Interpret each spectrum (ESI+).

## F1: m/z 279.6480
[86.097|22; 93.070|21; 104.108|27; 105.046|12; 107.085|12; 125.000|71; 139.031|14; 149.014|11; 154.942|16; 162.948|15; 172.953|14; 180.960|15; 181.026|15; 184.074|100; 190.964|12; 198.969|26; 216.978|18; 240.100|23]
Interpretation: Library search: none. Formula: undetermined. RT = 6.7 min

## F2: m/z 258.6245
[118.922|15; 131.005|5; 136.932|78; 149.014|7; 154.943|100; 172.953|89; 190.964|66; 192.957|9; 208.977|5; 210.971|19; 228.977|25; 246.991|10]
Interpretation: Reads as inorganic or metal-containing ion. Confidence 0.80. RT = 6.8 min

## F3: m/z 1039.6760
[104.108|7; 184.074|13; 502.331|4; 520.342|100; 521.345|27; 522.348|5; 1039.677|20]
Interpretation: Ion formula probably C52H101N2O14P2+. A better scan would help confirm this. Some main peaks are unassigned, so the spectrum may be mixed. RT = 6.8 min

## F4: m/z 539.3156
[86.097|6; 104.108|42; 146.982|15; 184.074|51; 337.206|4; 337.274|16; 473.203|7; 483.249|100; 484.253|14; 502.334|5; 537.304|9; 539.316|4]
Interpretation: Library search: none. Formula: undetermined. Low-mass fragments fit 104.108 C5H14NO+, 86.097 C5H12N+. Commonly read as 104.108 (choline), though other structures fit. RT = 6.9 min

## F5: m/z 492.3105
[184.073|34 (C5H15NO4P+); 337.276|100 (C21H37O3+ (loss of C3H10NO4P)); 338.275|35; 431.255|6 (C22H40O6P+ (loss of C2H7NO)); 489.345|8]
Interpretation: Likely formula C24H46NO7P ([M+H]+, ion C24H47NO7P+). A better scan would help confirm this. Confidence 0.91. RT = 6.9 min.
Structure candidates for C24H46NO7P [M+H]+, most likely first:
0.18 CCCCCC=CCC=CCCCCCCCC(=O)OCC(O)COP(=O)(O)OCCNC (in silico)
0.82 not listed

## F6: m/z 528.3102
[91.055|11 (C7H7+); 105.070|8 (C8H9+); 131.088|9; 133.100|9; 145.100|8; 155.011|10; 173.023|14; 176.994|18; 195.004|29; 216.064|8; 337.274|83; 338.277|14; 340.291|8; 356.296|29; 387.290|100 (C23H40NaO3+ (loss of C2H8NO4P)); 388.294|28; 389.298|11; 469.268|8 (C23H43NaO6P+ (loss of C2H5NO))]
Interpretation: Probably LPE 20:2, C25H48NO7P, as [M+Na]+. This ion alone may not settle the call. Confidence 0.86. RT = 7.0 min

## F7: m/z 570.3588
[86.099|4; 104.108|32 (C5H14NO+); 184.074|100 (C5H15NO4P+); 185.078|5; 192.106|4; 258.109|4; 552.351|4; 570.358|29 (C30H53NO7P+ (precursor))]
Interpretation: Probably LPC 22:5, C30H52NO7P, as [M+H]+. Confidence 0.90. RT = 7.0 min

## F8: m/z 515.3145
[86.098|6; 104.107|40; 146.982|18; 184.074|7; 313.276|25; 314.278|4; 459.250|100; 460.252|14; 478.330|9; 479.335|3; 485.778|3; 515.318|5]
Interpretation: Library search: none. Formula: undetermined. Losses from the precursor: C4H8 to 459.250. Low-mass fragments fit 104.107 C5H14NO+, 86.098 C5H12N+. Commonly read as 104.107 (choline), though other structures fit. RT = 7.1 min

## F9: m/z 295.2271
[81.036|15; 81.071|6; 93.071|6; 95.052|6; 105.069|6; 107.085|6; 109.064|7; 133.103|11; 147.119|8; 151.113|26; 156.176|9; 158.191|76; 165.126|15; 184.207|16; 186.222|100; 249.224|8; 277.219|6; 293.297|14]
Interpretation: The ion is C18H31O3+. A better scan would help confirm this. Some main peaks are unassigned, so the spectrum may be mixed. RT = 7.3 min

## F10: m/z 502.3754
[89.060|36; 121.068|34; 133.086|71; 147.079|23; 165.090|45 (C10H13O2+); 177.112|31; 209.119|31 (C12H17O3+); 247.205|100 (C17H27O+); 291.229|53; 292.235|24; 359.205|35 (C18H31O7+ (loss of C9H21N)); 485.342|23]
Interpretation: Tentatively CCCCCCCCCc1ccc(OCCOCCOCCOCCOCCOCCO)cc1 or a related isomer (C27H48O7, [M+NH4]+). Class: Benzene and substituted derivatives. Confidence 0.51. RT = 7.7 min.
Structure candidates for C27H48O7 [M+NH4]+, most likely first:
0.37 CCCCCCCCCc1ccc(OCCOCCOCCOCCOCCOCCO)cc1
0.29 CCCCCCC(C)(C)c1ccc(OCCOCCOCCOCCOCCOCCO)cc1
0.04 CCC(C)CCC(CC)c1ccc(OCCOCCOCCOCCOCCOCCO)cc1
0.30 not listed

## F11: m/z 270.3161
[71.087|7 (C5H11+ (loss of C13H29N)); 85.101|13 (C6H13+ (loss of C12H27N)); 270.316|100 (C18H40N+ (precursor))]
Interpretation: The ion is C18H40N+. Class: Organonitrogen compounds. Confidence 1.00. RT = 7.8 min

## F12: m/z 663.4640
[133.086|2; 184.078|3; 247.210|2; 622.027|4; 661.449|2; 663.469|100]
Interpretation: Ion formula probably C33H68NaO11+. This ion alone may not settle the call. RT = 8.1 min

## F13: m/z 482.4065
[89.061|38; 133.086|100; 177.113|28; 239.151|15 (C10H23O6+); 283.176|66 (C12H27O7+ (loss of C13H29N)); 337.206|24; 338.209|11; 465.385|12 (C25H53O7+ (loss of NH3))]
Interpretation: Likely formula C25H52O7 ([M+NH4]+, ion C25H56NO7+). Confidence 0.86. RT = 8.2 min.
Structure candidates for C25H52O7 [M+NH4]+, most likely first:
0.24 CCCCCCCCCCCCCOCCOCCOCCOCCOCCOCCO
0.08 CCCCCCCCCCCC(C)OCCOCCOCCOCCOCCOCCO (in silico)
0.68 not listed

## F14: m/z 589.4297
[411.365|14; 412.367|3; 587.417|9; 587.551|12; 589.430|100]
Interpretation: Ion formula probably C30H62NaO9+. This ion alone may not settle the call. RT = 8.5 min

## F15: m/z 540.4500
[89.061|39; 133.086|100; 177.113|24; 283.179|16; 327.204|69 (C14H31O8+); 393.265|14; 465.289|23; 497.266|19; 537.301|59; 538.305|45]
Interpretation: Tentatively CCCCCCCCCCCCCCOCCOCCOCCOCCOCCOCCOCCO or a related isomer (C28H58O8, [M+NH4]+). Confidence 0.53. RT = 8.5 min.
Structure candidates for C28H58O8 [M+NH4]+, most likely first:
0.53 CCCCCCCCCCCCCCOCCOCCOCCOCCOCCOCCOCCO
0.47 not listed

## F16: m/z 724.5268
[121.102|4 (C9H13+); 133.101|5 (C10H13+); 184.074|4 (C5H15NO4P+); 203.179|9 (C15H23+); 266.284|10 (C18H36N+); 279.270|15 (C19H35O+); 330.278|5; 361.275|100 (C23H37O3+); 362.279|23; 364.261|18 (C18H39NO4P+); 365.268|5 (C22H37O4+); 438.298|4 (C21H45NO6P+); 542.491|7; 583.511|14 (C39H67O3+ (loss of C2H8NO4P)); 584.515|6; 666.488|9 (C38H69NO6P+ (loss of C3H6O)); 721.489|5; 721.989|5]
Interpretation: A weak lead: PE O-36:5, C41H74NO7P, [M+H]+. Confidence 0.54. RT = 9.5 min

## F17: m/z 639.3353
[257.248|1; 401.105|2 (C15H22NaO11+); 495.293|7; 496.295|1; 567.316|32; 568.318|10; 569.321|3; 639.336|100 (C31H52NaO12+ (precursor))]
Interpretation: Tentatively CCCCCCCCCCCCCCCCCC(=O)OCC(COC(=O)C(OC(C)=O)C(OC(C)=O)C(=O)O)OC(C)=O or a related isomer (C31H52O12, [M+Na]+). A better scan would help confirm this. Confidence 0.53. RT = 9.6 min.
Structure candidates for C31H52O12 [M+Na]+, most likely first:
0.53 CCCCCCCCCCCCCCCCCC(=O)OCC(COC(=O)C(OC(C)=O)C(OC(C)=O)C(=O)O)OC(C)=O
0.47 not listed

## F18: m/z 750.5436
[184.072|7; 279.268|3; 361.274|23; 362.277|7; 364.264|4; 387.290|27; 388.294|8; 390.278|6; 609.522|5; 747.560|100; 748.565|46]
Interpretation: Ion formula probably C43H77NO7P+. Some main peaks are unassigned, so the spectrum may be mixed. RT = 9.7 min

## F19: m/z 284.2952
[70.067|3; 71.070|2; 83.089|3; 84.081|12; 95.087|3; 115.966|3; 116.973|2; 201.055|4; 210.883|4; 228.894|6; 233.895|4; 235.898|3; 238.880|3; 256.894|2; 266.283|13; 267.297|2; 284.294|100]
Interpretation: Likely formula C18H37NO ([M+H]+, ion C18H38NO+). RT = 9.9 min

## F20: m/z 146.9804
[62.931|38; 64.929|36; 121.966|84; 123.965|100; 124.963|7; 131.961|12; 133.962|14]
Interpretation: Reads as inorganic or metal-containing ion. Confidence 0.80. RT = 9.9 min

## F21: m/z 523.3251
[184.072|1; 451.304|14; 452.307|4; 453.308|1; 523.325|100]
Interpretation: Likely formula C27H48O8 ([M+Na]+, ion C27H48NaO8+). Confidence 0.77. RT = 9.9 min

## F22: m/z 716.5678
[121.102|4 (C9H13+); 135.116|4 (C10H15+); 184.073|4; 247.241|5 (C18H31+); 264.270|10 (C18H34N+); 272.260|13 (C16H34NO2+); 282.280|20 (C18H36NO+); 283.284|5; 300.288|5 (C18H38NO2+); 518.492|5 (C34H64NO2+ (loss of C6H14O7)); 536.506|100 (C34H66NO3+ (loss of C6H12O6)); 537.508|36; 538.513|6; 554.516|29 (C34H68NO4+ (loss of C6H10O5)); 555.518|12; 575.503|40 (C37H67O4+ (loss of C3H11NO5)); 576.508|21; 577.512|4]
Interpretation: Probably HexCer 34:1;O3, C40H77NO9, as [M+H]+. A better scan would help confirm this. Confidence 0.80. RT = 10.1 min

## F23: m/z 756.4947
[87.045|2 (C4H7O2+); 125.003|2; 184.073|46 (C5H15NO4P+); 185.075|2; 337.271|2; 389.292|2; 475.288|3; 612.542|6; 613.543|3; 649.417|2; 707.451|2 (C43H64O6P+ (loss of CH7NO)); 733.488|6; 733.986|3; 734.488|2; 753.520|2; 756.494|100 (C44H71NO7P+ (precursor))]
Interpretation: A weak lead: PC 36:8, C44H72NO8P, [M+H-H2O]+. A better scan would help confirm this. Confidence 0.69. RT = 10.3 min

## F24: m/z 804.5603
[117.092|6 (C6H13O2+); 146.982|11; 175.135|6 (C9H19O3+); 184.074|100 (C5H15NO4P+); 185.076|5; 389.251|10; 447.294|7; 505.335|7; 563.375|4 (C29H56O8P+); 599.509|6 (C39H67O4+); 621.423|9; 621.485|23; 622.482|7; 679.456|5; 737.503|6; 745.481|18 (C43H70O8P+ (loss of C3H9N)); 746.481|8 (C42H69NO8P+ (loss of C4H10)); 804.553|24 (C46H79NO8P+ (precursor))]
Interpretation: Probably PC 38:7, C46H78NO8P, as [M+H]+. Confidence 0.88. RT = 10.3 min

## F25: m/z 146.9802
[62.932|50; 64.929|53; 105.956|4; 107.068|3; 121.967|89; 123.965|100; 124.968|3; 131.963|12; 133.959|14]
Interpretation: Reads as inorganic or metal-containing ion. Confidence 0.80. RT = 10.4 min

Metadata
Source given for the study: food metagenome
Mass spectrometer: maXis
Extract: ethanol-water (19:1)
Food category: food_source_complex
Method: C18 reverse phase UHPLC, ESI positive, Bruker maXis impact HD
Material: Pizza_with_pepperoni_from_restaurant_or_fast_food_regular_crust
Setting: solid material, frozen
Title: GFOP - Food - Beverage - Data set 1
